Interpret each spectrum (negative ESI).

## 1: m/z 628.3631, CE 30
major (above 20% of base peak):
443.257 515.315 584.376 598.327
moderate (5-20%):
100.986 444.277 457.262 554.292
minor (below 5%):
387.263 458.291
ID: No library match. Candidate ion formulas, none certain: C39H50NO6- (score 0.55, explains 95%). If right, neutral C39H51NO6, [M-H]-. If C39H50NO6-: fragments: 584.376 C38H50NO4-, 554.292 C35H40NO5-, 515.315 C34H43O4-, 444.277 C26H38NO5-, 443.257 C30H35O3-. Precursor loses CO2 to 584.376. Observed at 5.2 min.

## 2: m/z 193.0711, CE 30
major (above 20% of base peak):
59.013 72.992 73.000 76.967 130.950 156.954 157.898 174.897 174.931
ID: Likely formula C7H14O6 ([M-H]-, ion C7H13O6-). Much of the strong signal is not assigned to this ion. Observed at 5.0 min.

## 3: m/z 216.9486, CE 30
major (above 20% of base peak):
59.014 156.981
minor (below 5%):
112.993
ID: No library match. Formula: undetermined. The spectrum may be mixed. Observed at 4.9 min.

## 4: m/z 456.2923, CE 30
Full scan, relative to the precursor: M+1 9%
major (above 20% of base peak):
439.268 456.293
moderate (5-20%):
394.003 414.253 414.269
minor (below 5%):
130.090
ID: Best ion formula, uncertain: C20H38N7O5-. A better scan would help confirm this. Observed at 5.0 min.

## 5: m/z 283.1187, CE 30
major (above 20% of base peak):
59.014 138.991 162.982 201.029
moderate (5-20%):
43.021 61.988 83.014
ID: Best ion formula, uncertain: C14H19O6-. A better scan would help confirm this. Much of the strong signal is not assigned to this ion. The spectrum may be mixed. Observed at 5.1 min.

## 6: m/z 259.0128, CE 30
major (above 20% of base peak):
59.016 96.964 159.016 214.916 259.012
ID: Best ion formula, uncertain: C6H11O9S-. Much of the strong signal is not assigned to this ion. Observed at 5.1 min.

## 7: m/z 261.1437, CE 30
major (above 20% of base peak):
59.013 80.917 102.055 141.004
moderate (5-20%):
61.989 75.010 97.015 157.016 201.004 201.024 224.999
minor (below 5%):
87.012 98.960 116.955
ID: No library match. Formula: undetermined. Fragments with one fitting formula: 102.055 C4H8NO2-, 59.013 C2H3O2-. Observed at 4.9 min.

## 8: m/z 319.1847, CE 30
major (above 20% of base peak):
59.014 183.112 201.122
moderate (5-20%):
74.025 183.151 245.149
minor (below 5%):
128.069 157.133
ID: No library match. Formula: undetermined. Fragments with one fitting formula: 74.025 C2H4NO2-, 59.014 C2H3O2-. Observed at 5.2 min.

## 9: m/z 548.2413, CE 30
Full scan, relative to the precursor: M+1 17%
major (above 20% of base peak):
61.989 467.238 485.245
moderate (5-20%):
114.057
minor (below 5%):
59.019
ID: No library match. Candidate ion formulas, none certain: C35H34NO5- (score 0.21, explains 82%). Observed at 5.3 min.

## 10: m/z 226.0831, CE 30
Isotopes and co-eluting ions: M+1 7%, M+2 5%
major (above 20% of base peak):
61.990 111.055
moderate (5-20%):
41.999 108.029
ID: Best ion formula, uncertain: C9H12N3O4-. Observed at 5.1 min.

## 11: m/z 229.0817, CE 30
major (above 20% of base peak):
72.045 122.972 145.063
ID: Composition C9H13N2O5-; not identified further. A better scan would help confirm this. Observed at 5.2 min.

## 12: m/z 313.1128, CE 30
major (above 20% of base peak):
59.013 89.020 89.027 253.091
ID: Best ion formula, uncertain: C11H21O10-. This ion alone may not settle the call. Observed at 5.2 min.

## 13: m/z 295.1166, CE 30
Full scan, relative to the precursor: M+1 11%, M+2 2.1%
major (above 20% of base peak):
251.129 [C14H19O4-]
moderate (5-20%):
43.020 [C2H3O-] 59.015 [C2H3O2-]
ID: Best ion formula, uncertain: C15H19O6-. A better scan would help confirm this. Confidence 0.87. Observed at 5.2 min.
Structure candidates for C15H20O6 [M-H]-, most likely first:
3-methyl-5-oxo-5-(3,4,5-trimethoxyphenyl)pentanoic acid, COc1cc(C(=O)CC(C)CC(=O)O)cc(OC)c1OC (0.13)
3,5-bis(carboxymethyl)adamantane-1-carboxylic acid, O=C(O)CC12CC3CC(CC(=O)O)(C1)CC(C(=O)O)(C3)C2 (0.03)
other (0.84)

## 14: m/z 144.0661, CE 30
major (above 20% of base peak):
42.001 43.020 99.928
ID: Likely formula C6H11NO3 ([M-H]-, ion C6H10NO3-). Much of the strong signal is not assigned to this ion. Observed at 5.2 min.

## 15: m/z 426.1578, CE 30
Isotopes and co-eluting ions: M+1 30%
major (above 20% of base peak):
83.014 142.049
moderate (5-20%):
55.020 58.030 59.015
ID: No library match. Formula: undetermined. Fragments with one fitting formula: 83.014 C4H3O2-, 58.030 C2H4NO-. Observed at 5.0 min.

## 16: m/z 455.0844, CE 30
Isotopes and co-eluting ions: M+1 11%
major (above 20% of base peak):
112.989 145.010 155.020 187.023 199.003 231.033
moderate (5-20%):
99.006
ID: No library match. Candidate ion formulas, none certain: C16H23O13S- (score 0.35, explains 94%). Observed at 5.1 min.

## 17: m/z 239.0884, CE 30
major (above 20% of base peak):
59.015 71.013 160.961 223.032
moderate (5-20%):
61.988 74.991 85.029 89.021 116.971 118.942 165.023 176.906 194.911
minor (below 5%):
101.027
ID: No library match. Formula: undetermined. Fragments with one fitting formula: 85.029 C4H5O2-, 71.013 C3H3O2-, 59.015 C2H3O2-. The spectrum may be mixed. Observed at 5.0 min.

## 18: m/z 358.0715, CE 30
major (above 20% of base peak):
59.014 [C2H3O2-] 69.036 180.026
moderate (5-20%):
42.002 61.987
ID: Best ion formula, uncertain: C12H15F3NO8-. This ion alone may not settle the call. Confidence 0.61. Observed at 5.2 min.

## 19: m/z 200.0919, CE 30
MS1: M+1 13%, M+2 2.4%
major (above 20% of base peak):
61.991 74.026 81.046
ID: Best ion formula, uncertain: C9H14NO4-. A better scan would help confirm this. Much of the strong signal is not assigned to this ion. Observed at 5.2 min.

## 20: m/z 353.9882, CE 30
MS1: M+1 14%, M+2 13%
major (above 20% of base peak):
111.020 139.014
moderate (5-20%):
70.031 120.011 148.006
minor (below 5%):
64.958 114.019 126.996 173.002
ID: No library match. Formula: undetermined. Fragments with one fitting formula: 139.014 C5H3N2O3-, 111.020 C4H3N2O2-. Observed at 5.1 min.

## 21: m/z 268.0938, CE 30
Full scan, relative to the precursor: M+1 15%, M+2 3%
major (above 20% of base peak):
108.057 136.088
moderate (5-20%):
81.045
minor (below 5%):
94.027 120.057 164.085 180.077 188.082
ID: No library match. Candidate ion formulas, none certain: C11H14N3O5- (score 0.88, explains 94%). If right, neutral C11H15N3O5, [M-H]-. If C11H14N3O5-: fragment formulas: 180.077 C8H10N3O2-, 136.088 C7H10N3-, 108.057 C5H6N3-, 81.045 C4H5N2-. Observed at 4.9 min.

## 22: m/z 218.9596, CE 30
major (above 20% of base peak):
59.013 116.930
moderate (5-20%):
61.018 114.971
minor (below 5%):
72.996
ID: Reads as inorganic or metal-containing ion. A better scan would help confirm this. Confidence 0.78. The spectrum may be mixed. Observed at 5.0 min.

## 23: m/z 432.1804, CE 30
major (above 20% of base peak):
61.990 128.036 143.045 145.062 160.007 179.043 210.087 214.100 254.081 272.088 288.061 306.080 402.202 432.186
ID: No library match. Formula: undetermined. Fragments with one fitting formula: 143.045 C5H7N2O3-, 128.036 C5H6NO3-. Observed at 5.0 min.

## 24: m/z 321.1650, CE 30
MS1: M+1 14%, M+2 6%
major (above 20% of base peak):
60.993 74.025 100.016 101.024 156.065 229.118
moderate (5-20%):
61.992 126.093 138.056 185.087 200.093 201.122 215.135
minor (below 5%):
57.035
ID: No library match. Formula: undetermined. Fragments with one fitting formula: 126.093 C7H12NO-, 101.024 C4H5O3-, 74.025 C2H4NO2-. Observed at 5.2 min.

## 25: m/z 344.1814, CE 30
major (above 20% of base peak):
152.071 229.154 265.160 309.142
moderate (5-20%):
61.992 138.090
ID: Composition C15H26N3O6-; not identified further. A better scan would help confirm this. Observed at 5.2 min.

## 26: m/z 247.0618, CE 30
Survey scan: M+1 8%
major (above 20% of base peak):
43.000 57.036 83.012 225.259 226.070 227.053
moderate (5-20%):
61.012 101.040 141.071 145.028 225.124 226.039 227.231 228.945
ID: Best ion formula, uncertain: C13H11O5-. This ion alone may not settle the call. Much of the strong signal is not assigned to this ion. Observed at 5.0 min.

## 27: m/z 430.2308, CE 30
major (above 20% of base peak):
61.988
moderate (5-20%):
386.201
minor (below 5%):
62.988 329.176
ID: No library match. Candidate ion formulas, none certain: C17H36NO11- (score 0.09, explains 80%). The spectrum may be mixed. Observed at 5.0 min.

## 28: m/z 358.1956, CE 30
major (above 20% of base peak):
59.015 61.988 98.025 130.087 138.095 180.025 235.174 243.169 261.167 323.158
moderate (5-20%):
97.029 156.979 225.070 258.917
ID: Composition C16H28N3O6-; not identified further. A better scan would help confirm this. Observed at 4.9 min.

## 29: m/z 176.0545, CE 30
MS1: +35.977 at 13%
major (above 20% of base peak):
59.014 [C2H3O2-] 74.025 [C2H4NO2-]
ID: Likely formula C6H11NO5 ([M-H]-, ion C6H10NO5-). A better scan would help confirm this. Confidence 0.83. Observed at 5.2 min.
Structure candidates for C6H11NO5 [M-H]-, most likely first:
N-(2-hydroxyethyl)iminodiacetic acid, O=C(O)CN(CCO)CC(=O)O (0.14)
3-hydroxy-2-[(2-hydroxyacetyl)amino]butanoic acid, CC(O)C(NC(=O)CO)C(=O)O (in silico) (0.06)
other (0.80)

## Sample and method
Species named by the depositors: Galaxea fascicularis, Clavularia inflata
Mass spectrometer: ABI Sciex 6600 TripleTOF
Study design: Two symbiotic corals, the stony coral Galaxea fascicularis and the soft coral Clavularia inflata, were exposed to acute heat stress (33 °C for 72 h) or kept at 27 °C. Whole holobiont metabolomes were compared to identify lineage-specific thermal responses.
Method: HILIC, negative mode
Material: whole coral holobiont
Treatment: control (27 °C)
Time: 72 h
Study: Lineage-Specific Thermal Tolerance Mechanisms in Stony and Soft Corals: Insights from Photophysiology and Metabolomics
